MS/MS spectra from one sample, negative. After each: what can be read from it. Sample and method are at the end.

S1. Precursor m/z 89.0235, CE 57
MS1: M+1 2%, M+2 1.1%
71.0129 / 5 = C3H3O2- loss of H2O; 87.0081 / 4; 89.0235 / 100 = C3H5O3- precursor
Ion C3H5O3-, likely [M-H]- of C3H6O3; structure open. This scan alone may not settle the call. (p = 0.92). RT = 1.4 min.
Candidates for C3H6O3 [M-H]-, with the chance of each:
- Lactic acid, CC(O)C(=O)O 0.30
- Glyceraldehyde, O=CC(O)CO 0.21
- something else 0.49

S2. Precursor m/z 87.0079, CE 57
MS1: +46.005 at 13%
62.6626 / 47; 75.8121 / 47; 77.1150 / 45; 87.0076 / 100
Ion formula C3H3O3-; adduct and structure open. May be an in-source fragment. Some main peaks are unassigned, so the spectrum may be mixed. RT = 1.4 min

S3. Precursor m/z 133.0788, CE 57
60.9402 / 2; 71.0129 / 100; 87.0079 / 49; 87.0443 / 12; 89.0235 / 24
No confident match or formula. The spectrum may be mixed. RT = 1.4 min

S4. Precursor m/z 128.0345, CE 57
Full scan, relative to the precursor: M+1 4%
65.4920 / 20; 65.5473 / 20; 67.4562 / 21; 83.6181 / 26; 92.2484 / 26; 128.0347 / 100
Ion formula probably C5H6NO3-. This scan alone may not settle the call. Some main peaks are unassigned, so the spectrum may be mixed. RT = 1.4 min

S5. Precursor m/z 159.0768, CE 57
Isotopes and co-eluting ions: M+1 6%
85.8812 / 2; 92.9943 / 2; 115.0199 / 5; 116.0708 / 100 = C5H10NO2- loss of HNCO
Tentatively N-carbamoyl-valine, CC(C)C(NC(N)=O)C(=O)O (C6H12N2O3, [M-H]-). (p = 0.62). RT = 1.4 min.
Candidates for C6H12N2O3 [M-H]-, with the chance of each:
- N-carbamoyl-valine, CC(C)C(NC(N)=O)C(=O)O 0.62
- something else 0.38

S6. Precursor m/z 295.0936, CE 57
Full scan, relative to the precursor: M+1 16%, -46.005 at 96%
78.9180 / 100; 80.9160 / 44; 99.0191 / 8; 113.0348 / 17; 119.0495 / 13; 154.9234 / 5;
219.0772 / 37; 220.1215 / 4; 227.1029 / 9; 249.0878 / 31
Ion formula probably C13H15N2O6-. RT = 1.4 min

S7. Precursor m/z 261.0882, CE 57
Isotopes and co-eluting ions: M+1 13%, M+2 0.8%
70.0289 / 41 = C3H4NO-; 97.0401 / 2 = C4H5N2O-; 98.0238 / 10 = C4H4NO2-; 111.0189 / 3 = C4H3N2O2-; 112.9032 / 2; 124.0270 / 5;
125.0351 / 4 = C5H5N2O2-; 126.0427 / 7; 135.0616 / 2; 146.0603 / 48 = C9H8NO-; 171.0363 / 2; 217.0981 / 31 = C12H13N2O2- loss of CO2;
225.0879 / 3; 261.0882 / 100 = C13H13N2O4- precursor
[M-H]- of C13H14N2O4; a weak lead is O=C(O)CC1NC(=O)C(Cc2ccccc2)NC1=O or something close to it. Likely class: Carboxylic acids and derivatives. (p = 0.67). RT = 1.4 min.
Candidates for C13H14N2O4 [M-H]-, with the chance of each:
- O=C(O)CC1NC(=O)C(Cc2ccccc2)NC1=O 0.67
- 6-amino-3-benzyl-1,4-oxazocane-2,5,8-trione, NC1CC(=O)OC(=O)C(Cc2ccccc2)NC1=O 0.05
- something else 0.28

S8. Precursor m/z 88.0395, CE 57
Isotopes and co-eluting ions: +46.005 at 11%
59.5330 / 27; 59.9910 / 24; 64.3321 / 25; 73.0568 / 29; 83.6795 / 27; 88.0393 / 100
Ion formula probably C3H6NO2-. May be an in-source fragment. Some main peaks are unassigned, so the spectrum may be mixed. RT = 1.4 min

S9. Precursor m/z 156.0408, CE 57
59.0241 / 23; 89.0176 / 29; 96.0080 / 100 = C4H2NO2- loss of CH4N2O; 108.0291 / 22; 149.8927 / 33
Ion formula probably C5H6N3O3-. (p = 0.62) The spectrum may be mixed. RT = 1.4 min.
Candidates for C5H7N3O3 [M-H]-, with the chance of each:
- N#CCC(NC(N)=O)C(=O)O (in silico) 0.12
- (3,5-dioxopyrrolidin-2-yl)urea, NC(=O)NC1NC(=O)CC1=O 0.05
- something else 0.83

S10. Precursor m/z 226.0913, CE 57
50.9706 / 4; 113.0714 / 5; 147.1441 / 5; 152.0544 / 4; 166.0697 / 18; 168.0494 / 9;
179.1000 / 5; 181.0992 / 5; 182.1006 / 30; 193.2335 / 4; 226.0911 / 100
Ion formula probably C10H13N2O4-. The selected precursor is its M+1 isotope peak. RT = 1.4 min

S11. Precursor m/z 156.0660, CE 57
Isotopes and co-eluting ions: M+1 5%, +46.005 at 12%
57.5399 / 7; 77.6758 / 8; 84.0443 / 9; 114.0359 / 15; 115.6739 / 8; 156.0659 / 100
Ion formula probably C7H10NO3-. RT = 1.3 min

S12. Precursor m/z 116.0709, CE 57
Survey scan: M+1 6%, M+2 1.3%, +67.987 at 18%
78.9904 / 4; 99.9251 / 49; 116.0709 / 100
Ion formula C5H10NO2-; adduct and structure open. This scan alone may not settle the call. RT = 1.4 min

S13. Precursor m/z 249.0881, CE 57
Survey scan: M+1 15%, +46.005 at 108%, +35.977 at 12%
78.9180 / 38; 80.9156 / 3; 83.0241 / 8 = C3H3N2O-; 84.0080 / 7 = C3H2NO2-; 85.0398 / 5 = C3H5N2O-; 99.0192 / 17 = C3H3N2O2-;
110.0115 / 6; 111.0192 / 14 = C4H3N2O2-; 112.0271 / 3; 113.0347 / 53 = C4H5N2O2-; 119.0494 / 32 = C8H7O-; 159.0559 / 5 = C9H7N2O- loss of C3H6O3;
219.0773 / 100 = C11H11N2O3- loss of CH2O; 249.0880 / 4 = C12H13N2O4- precursor
[M-H]- of C12H14N2O4; probably Cyclo-(D-seryl-tyrosyl), O=C1NC(Cc2ccc(O)cc2)C(=O)NC1CO or a near isomer. (p = 0.75). RT = 1.4 min.
Candidates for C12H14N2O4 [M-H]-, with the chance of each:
- Cyclo-(D-seryl-tyrosyl), O=C1NC(Cc2ccc(O)cc2)C(=O)NC1CO 0.75
- something else 0.25

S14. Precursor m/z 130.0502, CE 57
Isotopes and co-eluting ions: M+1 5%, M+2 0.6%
58.8990 / 1; 88.0395 / 100 = C3H6NO2- loss of C2H2O; 128.1347 / 2; 130.0503 / 6 = C5H8NO3- precursor
Ion C5H8NO3-, likely [M-H]- of C5H9NO3; structure open. (p = 0.78). RT = 1.3 min.
Candidates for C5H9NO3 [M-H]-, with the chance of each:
- N-acetylalanine, CC(=O)NC(C)C(=O)O 0.41
- 2-(1-hydroxyethenylamino)propanoic acid, C=C(O)NC(C)C(=O)O 0.21
- N-Acetyl-beta-alanine, CC(=O)NCCC(=O)O 0.09
- something else 0.29

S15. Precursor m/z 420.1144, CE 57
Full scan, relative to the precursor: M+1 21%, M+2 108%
78.9180 / 100 = Br-; 102.1032 / 9 = C4H12N3-; 116.0712 / 11; 332.8486 / 11; 340.1877 / 26 = C17H22N7O- loss of HBr
Ion formula probably C17H23BrN7O-. This scan alone may not settle the call. (p = 0.80). RT = 1.3 min

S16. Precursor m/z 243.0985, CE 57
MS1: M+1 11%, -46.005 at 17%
127.8846 / 11; 128.0708 / 74 = C6H10NO2-; 142.1223 / 11; 143.9161 / 11; 156.1021 / 31 = C8H14NO2- loss of C2HNO3; 199.1082 / 100 = C9H15N2O3- loss of CO2;
243.0989 / 19 = C10H15N2O5- precursor
Ion formula probably C10H15N2O5-. (p = 0.74). RT = 1.4 min

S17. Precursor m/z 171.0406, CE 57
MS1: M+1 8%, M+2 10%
92.9949 / 11; 94.1105 / 9; 100.0396 / 100 = C4H6NO2- loss of C2HNO2; 104.9953 / 11; 127.0502 / 11 = C5H7N2O2- loss of CO2
Tentatively hydantoin-5-propionic acid, O=C(O)CCC1NC(=O)NC1=O (C6H8N2O4, [M-H]-). (p = 0.69). RT = 1.4 min.
Candidates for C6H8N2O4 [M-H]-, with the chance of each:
- hydantoin-5-propionic acid, O=C(O)CCC1NC(=O)NC1=O 0.69
- 2-[carboxymethyl(cyanomethyl)amino]acetic acid, N#CCN(CC(=O)O)CC(=O)O 0.03
- something else 0.28

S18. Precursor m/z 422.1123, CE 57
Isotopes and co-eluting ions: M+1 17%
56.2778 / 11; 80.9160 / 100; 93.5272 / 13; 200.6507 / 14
Ion formula probably C17H23BrN7O-. The selected precursor is its M+2 isotope peak. RT = 1.4 min

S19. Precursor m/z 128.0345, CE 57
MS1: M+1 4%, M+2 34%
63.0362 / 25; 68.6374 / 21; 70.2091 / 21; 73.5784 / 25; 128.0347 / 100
Ion formula probably C5H6NO3-. This scan alone may not settle the call. RT = 1.3 min

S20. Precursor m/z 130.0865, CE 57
88.0395 / 100 = C3H6NO2- loss of C3H6; 90.9079 / 2; 130.0865 / 18 = C6H12NO2- precursor
Ion C6H12NO2-, likely [M-H]- of C6H13NO2; structure open. This scan alone may not settle the call. (p = 0.83) The spectrum may be mixed. RT = 1.4 min

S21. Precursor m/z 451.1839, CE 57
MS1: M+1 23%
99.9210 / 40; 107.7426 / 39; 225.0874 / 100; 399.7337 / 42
Ion formula probably C20H27N4O8-. This ion alone may not settle the call. Some main peaks are unassigned, so the spectrum may be mixed. RT = 1.4 min

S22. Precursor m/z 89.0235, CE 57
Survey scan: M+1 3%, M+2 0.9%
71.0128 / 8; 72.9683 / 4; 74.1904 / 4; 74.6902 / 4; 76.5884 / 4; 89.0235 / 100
Ion formula C3H5O3-; adduct and structure open. This scan alone may not settle the call. RT = 1.5 min

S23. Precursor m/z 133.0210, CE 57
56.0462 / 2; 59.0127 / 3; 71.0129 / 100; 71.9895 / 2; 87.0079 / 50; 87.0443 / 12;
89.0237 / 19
No annotation. The spectrum may be mixed. RT = 1.4 min

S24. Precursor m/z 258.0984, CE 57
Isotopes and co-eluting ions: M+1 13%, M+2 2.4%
84.0444 / 17 = C4H6NO-; 84.0494 / 5; 101.9249 / 5; 103.0562 / 4; 116.9819 / 5 = C3HO5-; 128.0709 / 47 = C6H10NO2-;
170.1188 / 6 = C9H16NO2- loss of C2O4; 214.1080 / 100 = C10H16NO4- loss of CO2; 221.8422 / 19; 258.0985 / 64 = C11H16NO6- precursor
Ion formula probably C11H16NO6-. (p = 0.52). RT = 1.4 min.
Candidates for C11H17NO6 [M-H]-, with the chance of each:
- 2-(oxane-2-carbonylamino)pentanedioic acid, O=C(O)CCC(NC(=O)C1CCCCO1)C(=O)O 0.05
- O=C(O)CCC(C(=O)O)N1CCCCC1C(=O)O (in silico) 0.04
- 2-[(2-methyloxolane-2-carbonyl)amino]pentanedioic acid, CC1(C(=O)NC(CCC(=O)O)C(=O)O)CCCO1 0.04
- something else 0.87

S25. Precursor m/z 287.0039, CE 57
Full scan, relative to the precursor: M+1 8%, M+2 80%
78.9180 / 100 = Br-; 80.9158 / 6; 89.8739 / 6; 172.0494 / 7; 229.8711 / 5
Tentatively Propallylonal, C=C(Br)CC1(C(C)C)C(=O)NC(=O)NC1=O (C10H13BrN2O3, [M-H]-). This scan alone may not settle the call. (p = 0.63). RT = 1.3 min.
Candidates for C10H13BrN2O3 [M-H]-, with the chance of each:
- Propallylonal, C=C(Br)CC1(C(C)C)C(=O)NC(=O)NC1=O 0.63
- something else 0.37

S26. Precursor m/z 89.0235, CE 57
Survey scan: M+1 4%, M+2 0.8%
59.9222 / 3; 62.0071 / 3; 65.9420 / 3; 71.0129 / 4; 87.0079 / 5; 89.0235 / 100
Ion formula probably C3H5O3-. May be an in-source fragment. RT = 1.3 min

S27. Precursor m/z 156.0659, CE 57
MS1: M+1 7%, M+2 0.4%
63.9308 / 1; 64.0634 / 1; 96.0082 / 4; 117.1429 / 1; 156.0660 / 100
Ion C7H10NO3-, likely [M-H]- of C7H11NO3; structure open. RT = 1.5 min

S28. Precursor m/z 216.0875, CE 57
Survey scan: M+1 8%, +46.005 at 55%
71.0126 / 8 = C3H3O2-; 88.0394 / 10 = C3H6NO2-; 94.0290 / 7 = C5H4NO-; 99.9249 / 30; 101.1082 / 5; 102.0553 / 6 = C4H8NO2-;
112.0394 / 12 = C5H6NO2-; 115.9198 / 11; 130.0504 / 54 = C5H8NO3- loss of C4H6O2; 154.0862 / 6 = C8H12NO2- loss of CH2O3; 170.0450 / 5 = C7H8NO4- loss of C2H6O; 171.9827 / 6;
198.0410 / 6; 216.0872 / 100 = C9H14NO5- precursor
Ion formula probably C9H14NO5-. (p = 0.82). RT = 1.5 min

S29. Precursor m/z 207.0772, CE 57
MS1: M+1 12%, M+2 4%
63.9252 / 2; 72.0083 / 9 = C2H2NO2-; 78.9179 / 17; 79.9568 / 3; 80.9159 / 27; 80.9642 / 20;
147.0443 / 31 = C9H7O2- loss of CH4N2O; 162.9257 / 2; 164.0711 / 100 = C9H10NO2- loss of HNCO; 164.0945 / 2
[M-H]- of C10H12N2O3, probably N-carbamoylphenylalanine, NC(=O)NC(Cc1ccccc1)C(=O)O. Likely class: Carboxylic acids and derivatives. (p = 0.77). RT = 1.3 min.
Candidates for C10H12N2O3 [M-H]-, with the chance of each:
- N-carbamoylphenylalanine, NC(=O)NC(Cc1ccccc1)C(=O)O 0.77
- something else 0.23

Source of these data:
Mass spectrometer: Thermo Q Exactive HF hybrid Orbitrap
Run type: medium control
Dose: 20 µM
Treatment: Buflomedilhydrochloride
Material: bacterial growth medium
Medium: Brain Heart Infusion
Sample: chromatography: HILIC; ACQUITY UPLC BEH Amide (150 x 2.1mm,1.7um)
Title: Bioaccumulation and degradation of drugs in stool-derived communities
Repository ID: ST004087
